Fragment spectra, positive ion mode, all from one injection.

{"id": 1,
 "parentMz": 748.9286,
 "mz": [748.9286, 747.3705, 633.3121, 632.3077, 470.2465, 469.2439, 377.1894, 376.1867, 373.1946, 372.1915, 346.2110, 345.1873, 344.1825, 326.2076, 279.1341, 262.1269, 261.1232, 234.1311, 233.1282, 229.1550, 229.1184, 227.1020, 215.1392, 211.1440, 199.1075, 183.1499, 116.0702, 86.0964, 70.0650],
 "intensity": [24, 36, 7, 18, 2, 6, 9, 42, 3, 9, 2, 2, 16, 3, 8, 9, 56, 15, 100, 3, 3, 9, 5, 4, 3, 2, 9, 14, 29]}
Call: Low-mass fragments fit 116.0702 C5H10NO2+, 86.0964 C5H12N+, 70.0650 C4H8N+. Observed at 416 s.

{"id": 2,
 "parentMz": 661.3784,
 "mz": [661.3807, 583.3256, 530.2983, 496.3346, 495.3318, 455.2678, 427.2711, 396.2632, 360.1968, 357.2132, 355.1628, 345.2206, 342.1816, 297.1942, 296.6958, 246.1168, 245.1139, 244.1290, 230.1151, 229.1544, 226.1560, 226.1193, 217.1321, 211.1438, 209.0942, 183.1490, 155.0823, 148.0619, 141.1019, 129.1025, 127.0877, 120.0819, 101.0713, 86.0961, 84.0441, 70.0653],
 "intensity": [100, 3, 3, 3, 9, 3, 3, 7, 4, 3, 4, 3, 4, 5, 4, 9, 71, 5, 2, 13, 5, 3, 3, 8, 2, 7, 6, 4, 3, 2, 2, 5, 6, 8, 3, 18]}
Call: Low-mass fragments fit 101.0713 C4H9N2O+, 86.0961 C5H12N+, 70.0653 C4H8N+. Observed at 340 s.

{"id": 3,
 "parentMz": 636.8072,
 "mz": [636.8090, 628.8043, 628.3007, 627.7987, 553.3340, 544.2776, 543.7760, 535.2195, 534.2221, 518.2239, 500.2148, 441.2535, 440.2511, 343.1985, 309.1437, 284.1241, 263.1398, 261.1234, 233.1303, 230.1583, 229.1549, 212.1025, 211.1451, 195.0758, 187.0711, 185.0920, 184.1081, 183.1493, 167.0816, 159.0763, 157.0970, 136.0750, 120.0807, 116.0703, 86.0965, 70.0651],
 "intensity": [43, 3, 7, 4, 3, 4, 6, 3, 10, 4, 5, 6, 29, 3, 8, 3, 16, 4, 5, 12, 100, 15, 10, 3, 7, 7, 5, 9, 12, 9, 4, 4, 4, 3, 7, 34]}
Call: Low-mass fragments fit 167.0816 C8H11N2O2+, 159.0763 C6H11N2O3+, 86.0965 C5H12N+, 70.0651 C4H8N+. Observed at 376 s.

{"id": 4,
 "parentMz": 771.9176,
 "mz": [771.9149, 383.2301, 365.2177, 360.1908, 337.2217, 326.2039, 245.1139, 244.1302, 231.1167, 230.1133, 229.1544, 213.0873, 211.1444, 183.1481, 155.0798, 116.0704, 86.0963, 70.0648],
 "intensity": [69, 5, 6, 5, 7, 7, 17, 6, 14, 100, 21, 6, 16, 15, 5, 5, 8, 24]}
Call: Low-mass fragments fit 116.0704 C5H10NO2+, 86.0963 C5H12N+, 70.0648 C4H8N+. Observed at 441 s.

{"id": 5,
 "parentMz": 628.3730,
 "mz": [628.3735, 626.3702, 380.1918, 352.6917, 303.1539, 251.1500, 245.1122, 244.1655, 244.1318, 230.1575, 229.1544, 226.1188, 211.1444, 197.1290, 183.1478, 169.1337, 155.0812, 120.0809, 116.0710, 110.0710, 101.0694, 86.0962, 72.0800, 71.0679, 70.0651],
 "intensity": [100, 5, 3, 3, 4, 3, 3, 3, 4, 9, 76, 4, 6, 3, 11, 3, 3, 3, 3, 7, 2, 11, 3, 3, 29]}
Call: Low-mass fragments fit 110.0710 C5H8N3+, 86.0962 C5H12N+, 70.0651 C4H8N+. Observed at 408 s.

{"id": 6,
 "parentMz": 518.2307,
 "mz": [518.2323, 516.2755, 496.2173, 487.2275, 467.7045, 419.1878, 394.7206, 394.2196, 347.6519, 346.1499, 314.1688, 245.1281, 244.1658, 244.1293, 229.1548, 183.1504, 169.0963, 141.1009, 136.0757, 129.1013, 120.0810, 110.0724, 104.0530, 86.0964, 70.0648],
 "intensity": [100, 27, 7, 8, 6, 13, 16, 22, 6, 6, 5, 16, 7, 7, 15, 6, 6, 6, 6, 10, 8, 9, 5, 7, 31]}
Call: Low-mass fragments fit 136.0757 C8H10NO+, 86.0964 C5H12N+, 70.0648 C4H8N+. Observed at 251 s.

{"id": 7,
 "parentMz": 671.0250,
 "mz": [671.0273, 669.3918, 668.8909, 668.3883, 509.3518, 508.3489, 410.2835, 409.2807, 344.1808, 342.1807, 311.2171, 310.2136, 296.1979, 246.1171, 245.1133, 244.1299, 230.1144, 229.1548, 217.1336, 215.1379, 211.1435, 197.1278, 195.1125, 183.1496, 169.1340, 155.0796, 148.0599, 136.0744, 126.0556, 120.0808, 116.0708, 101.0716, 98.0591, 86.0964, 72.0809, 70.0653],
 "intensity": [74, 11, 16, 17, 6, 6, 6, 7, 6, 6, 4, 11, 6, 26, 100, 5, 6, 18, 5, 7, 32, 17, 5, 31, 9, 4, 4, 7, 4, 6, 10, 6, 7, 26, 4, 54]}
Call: Low-mass fragments fit 169.1340 C9H17N2O+, 116.0708 C5H10NO2+, 86.0964 C5H12N+, 70.0653 C4H8N+. Observed at 446 s.

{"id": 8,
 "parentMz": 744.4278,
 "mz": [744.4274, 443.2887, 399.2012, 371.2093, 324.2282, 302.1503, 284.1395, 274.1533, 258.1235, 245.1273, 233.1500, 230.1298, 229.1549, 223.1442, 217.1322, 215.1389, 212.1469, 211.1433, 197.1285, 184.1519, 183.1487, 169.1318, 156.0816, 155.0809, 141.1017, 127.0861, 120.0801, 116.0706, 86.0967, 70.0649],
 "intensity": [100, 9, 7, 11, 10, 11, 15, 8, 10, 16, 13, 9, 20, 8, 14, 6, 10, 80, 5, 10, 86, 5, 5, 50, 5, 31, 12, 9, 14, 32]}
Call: Low-mass fragments fit 116.0706 C5H10NO2+, 86.0967 C5H12N+, 70.0649 C4H8N+. Observed at 362 s.

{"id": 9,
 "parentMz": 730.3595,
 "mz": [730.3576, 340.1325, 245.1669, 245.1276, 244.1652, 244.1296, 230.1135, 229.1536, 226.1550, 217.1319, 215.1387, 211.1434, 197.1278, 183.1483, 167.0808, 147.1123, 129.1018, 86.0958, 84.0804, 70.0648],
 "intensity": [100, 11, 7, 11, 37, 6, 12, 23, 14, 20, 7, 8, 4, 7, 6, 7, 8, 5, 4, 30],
 "ann": ["precursor", "", "", "C14H17N2O2+", "C11H22N3O3+", "", "", "", "C11H20N3O2+", "C11H15N5+•", "C10H19N2O3+", "", "C10H17N2O2+", "", "C8H11N2O2+", "C6H15N2O2+", "C6H13N2O+", "C5H12N+", "C5H10N+", "C4H8N+"]}
Call: Ion formula probably C35H52N7O8S+. Observed at 380 s.

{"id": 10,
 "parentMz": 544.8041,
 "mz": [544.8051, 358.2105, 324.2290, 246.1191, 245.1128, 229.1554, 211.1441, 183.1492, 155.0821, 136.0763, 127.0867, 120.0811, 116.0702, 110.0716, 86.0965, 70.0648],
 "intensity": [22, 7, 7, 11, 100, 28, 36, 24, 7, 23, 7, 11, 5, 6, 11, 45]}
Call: Low-mass fragments fit 127.0867 C6H11N2O+, 116.0702 C5H10NO2+, 86.0965 C5H12N+, 70.0648 C4H8N+. Observed at 450 s.

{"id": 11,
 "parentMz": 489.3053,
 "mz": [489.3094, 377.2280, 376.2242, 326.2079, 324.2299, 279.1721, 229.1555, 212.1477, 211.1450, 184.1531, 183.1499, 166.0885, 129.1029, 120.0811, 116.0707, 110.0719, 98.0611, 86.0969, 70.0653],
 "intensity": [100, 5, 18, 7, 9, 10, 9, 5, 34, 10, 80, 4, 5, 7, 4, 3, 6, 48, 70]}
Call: Low-mass fragments fit 86.0969 C5H12N+, 70.0653 C4H8N+. Observed at 347 s.

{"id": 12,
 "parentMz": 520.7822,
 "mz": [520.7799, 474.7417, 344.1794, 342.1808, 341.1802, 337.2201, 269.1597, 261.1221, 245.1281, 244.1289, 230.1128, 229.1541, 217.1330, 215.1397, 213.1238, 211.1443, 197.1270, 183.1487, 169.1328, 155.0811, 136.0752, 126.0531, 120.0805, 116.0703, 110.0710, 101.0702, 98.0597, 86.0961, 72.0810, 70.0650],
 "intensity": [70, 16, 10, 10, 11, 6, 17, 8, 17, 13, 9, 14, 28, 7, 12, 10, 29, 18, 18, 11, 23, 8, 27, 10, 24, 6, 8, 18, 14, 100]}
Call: Losses from the precursor: C2H6O to 474.7417. Low-mass fragments fit 155.0811 C7H11N2O2+, 116.0703 C5H10NO2+, 110.0710 C5H8N3+, 101.0702 C4H9N2O+, 98.0597 C5H8NO+, 86.0961 C5H12N+, 72.0810 C4H10N+, 70.0650 C4H8N+. Observed at 379 s.

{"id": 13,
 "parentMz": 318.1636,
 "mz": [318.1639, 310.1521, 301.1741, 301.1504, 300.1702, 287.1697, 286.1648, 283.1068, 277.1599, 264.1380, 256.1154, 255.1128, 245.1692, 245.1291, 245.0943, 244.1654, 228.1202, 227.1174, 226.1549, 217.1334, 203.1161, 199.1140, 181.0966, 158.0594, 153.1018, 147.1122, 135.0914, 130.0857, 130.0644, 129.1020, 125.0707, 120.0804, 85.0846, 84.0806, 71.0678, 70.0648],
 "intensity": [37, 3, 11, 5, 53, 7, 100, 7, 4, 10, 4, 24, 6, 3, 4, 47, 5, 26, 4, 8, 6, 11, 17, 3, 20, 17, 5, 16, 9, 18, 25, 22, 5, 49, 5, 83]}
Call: Low-mass fragments fit 153.1018 C8H13N2O+, 147.1122 C6H15N2O2+, 130.0644 C9H8N+, 129.1020 C6H13N2O+, 125.0707 C6H9N2O+, 84.0806 C5H10N+, 70.0648 C4H8N+. Observed at 100 s.

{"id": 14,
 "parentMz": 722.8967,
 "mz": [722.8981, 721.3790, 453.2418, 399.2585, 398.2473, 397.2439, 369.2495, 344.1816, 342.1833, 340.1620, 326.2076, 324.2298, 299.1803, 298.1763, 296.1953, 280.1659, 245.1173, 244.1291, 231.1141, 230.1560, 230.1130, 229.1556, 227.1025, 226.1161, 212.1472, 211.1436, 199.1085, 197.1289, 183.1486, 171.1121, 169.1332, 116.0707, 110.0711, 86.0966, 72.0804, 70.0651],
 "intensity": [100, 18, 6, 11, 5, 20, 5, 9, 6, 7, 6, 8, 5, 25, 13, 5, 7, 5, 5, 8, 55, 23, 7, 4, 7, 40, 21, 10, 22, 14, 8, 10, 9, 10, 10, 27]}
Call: Low-mass fragments fit 169.1332 C9H17N2O+, 116.0707 C5H10NO2+, 110.0711 C5H8N3+, 86.0966 C5H12N+, 72.0804 C4H10N+, 70.0651 C4H8N+. Observed at 421 s.

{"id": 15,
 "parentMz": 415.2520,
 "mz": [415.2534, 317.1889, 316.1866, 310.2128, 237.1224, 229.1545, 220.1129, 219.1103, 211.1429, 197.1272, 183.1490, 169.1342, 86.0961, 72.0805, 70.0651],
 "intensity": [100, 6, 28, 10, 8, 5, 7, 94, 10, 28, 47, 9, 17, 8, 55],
 "ann": ["precursor", "", "C14H26N3O5+ loss of C5H9NO", "C16H28N3O3+ loss of C3H7NO3", "C12H17N2O3+ loss of C7H18N2O3", "", "", "", "", "C10H17N2O2+", "", "C9H17N2O+", "C5H12N+", "C4H10N+", "C4H8N+"]}
Call: Ion C19H35N4O6+, likely [M+H]+ of C19H34N4O6; structure open. Likely class: Polypeptides. This scan alone may not settle the call. Observed at 83 s.
Chance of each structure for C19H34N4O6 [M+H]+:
CC(C)CC(NC(=O)C1CCCN1C(=O)C(N)C(C)C)C(=O)NC(CO)C(=O)O (in silico) 0.07
CCC(C)C(NC(=O)C1CCCN1C(=O)C(N)C(C)C)C(=O)NC(CO)C(=O)O (in silico) 0.06
not listed 0.87

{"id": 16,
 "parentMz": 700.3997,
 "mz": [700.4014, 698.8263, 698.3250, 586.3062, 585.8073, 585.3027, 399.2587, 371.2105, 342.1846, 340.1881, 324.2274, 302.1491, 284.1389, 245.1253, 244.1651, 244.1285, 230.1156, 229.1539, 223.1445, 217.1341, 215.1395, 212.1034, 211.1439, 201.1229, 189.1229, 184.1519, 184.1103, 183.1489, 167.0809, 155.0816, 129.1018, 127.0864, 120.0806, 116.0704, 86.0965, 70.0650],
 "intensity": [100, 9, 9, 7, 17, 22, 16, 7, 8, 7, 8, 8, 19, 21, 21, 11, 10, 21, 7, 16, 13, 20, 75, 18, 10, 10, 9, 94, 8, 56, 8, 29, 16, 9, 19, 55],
 "ann": ["precursor", "", "", "", "", "C29H41N6O7+ loss of C6H13NO", "C19H35N4O5+", "C25H27N2O+", "C24H24NO+", "C17H22N7O+", "C17H30N3O3+", "C16H20N3O3+", "C16H18N3O2+", "", "C11H22N3O3+", "C10H18N3O4+", "C12H14N4O+•", "", "C12H19N2O2+", "C13H17N2O+", "C10H19N2O3+", "C9H14N3O3+", "", "C9H17N2O3+", "C8H17N2O3+", "", "", "", "C8H11N2O2+", "C7H11N2O2+", "C6H13N2O+", "C6H11N2O+", "", "C5H10NO2+", "C5H12N+", "C4H8N+"]}
Call: Ion C35H54N7O8+, likely [M+H]+ of C35H53N7O8; structure open. Likely class: Polypeptides. Observed at 382 s.

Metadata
Species: Burkholderia
Acquired on: impact
Extract: solid-phase extraction
Time: 48 h
Strain: Burkholderia multivorans CF-2
Medium: LB
Project: Burkholderia trimethoprim LB
Keywords: Burkholderia, Trimethoprim
